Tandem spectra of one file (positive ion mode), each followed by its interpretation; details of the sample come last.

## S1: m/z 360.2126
(70.0654, 508) C4H8N+
(72.0810, 301) C4H10N+
(86.0965, 1000) C5H12N+
(120.0808, 250) C8H10N+
(126.0221, 158)
(132.1021, 153) C6H14NO2+
(143.1181, 276) C7H15N2O+
(189.1284, 162) C13H17O+
(201.1236, 725) C9H17N2O3+
(229.1222, 148) C15H17O2+
(255.1126, 215)
(273.1228, 465)
(283.1068, 186)
(301.1176, 251)
Assignment: C16H30N3O6+; most likely C16H29N3O6 as [M+H]+. No structure assigned. This scan alone may not settle the call. Retention 2.4 min.

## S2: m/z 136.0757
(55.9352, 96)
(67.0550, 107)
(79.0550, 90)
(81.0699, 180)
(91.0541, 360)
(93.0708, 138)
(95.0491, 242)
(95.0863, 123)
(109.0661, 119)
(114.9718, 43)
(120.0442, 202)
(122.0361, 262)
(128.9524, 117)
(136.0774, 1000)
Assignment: Losses from the precursor: HCN to 109.0661, HNCO to 93.0708, CH3NO to 91.0541. Low-mass fragments fit 109.0661 C7H9O+, 93.0708 C7H9+, 91.0541 C7H7+, 81.0699 C6H9+, 79.0550 C6H7+, 67.0550 C5H7+. Commonly read as 91.0541 (benzyl or tropylium), though other structures fit. Retention 2.4 min.

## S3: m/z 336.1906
(70.0654, 199) C4H8N+
(72.0810, 106) C4H10N+
(84.0808, 79) C5H10N+
(86.0965, 1000) C5H12N+
(87.0998, 67)
(120.0808, 400) C8H10N+
(123.0442, 78) C7H7O2+
(124.0773, 66)
(126.0235, 58)
(136.0759, 61) C8H10NO+
(166.0862, 216) C9H12NO2+
(171.1155, 97) C13H15+
(177.1024, 226) C10H13N2O+
(223.1078, 126) C11H15N2O3+
Assignment: [M+H]+ of C17H25N3O4; a weak lead is Ile-Gly-Phe, CCC(C)C(N)C(=O)NCC(=O)NC(Cc1ccccc1)C(=O)O or something close to it. Retention 2.4 min.
Chance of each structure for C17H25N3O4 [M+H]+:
- 0.57 Ile-Gly-Phe, CCC(C)C(N)C(=O)NCC(=O)NC(Cc1ccccc1)C(=O)O
- 0.15 Leu-Gly-Phe, CC(C)CC(N)C(=O)NCC(=O)NC(Cc1ccccc1)C(=O)O
- 0.28 not listed

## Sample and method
Source: Mus musculus
Instrument: Q-Exactive
Preparation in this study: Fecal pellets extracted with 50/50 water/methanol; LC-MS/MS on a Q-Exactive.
Medium: high-fat diet
Latitude and longitude as deposited: 32.84 N, 117.26 W
Treatment: intermittent hypoxia (IHH)
Dose: 4 weeks
Extract: 50/50 water/methanol
Cage: 10
Setting: In chamber
Material: feces
Genotype: LDLR knockout
Time: collection 5
Title: Mouse Fecal Metabolites
Repository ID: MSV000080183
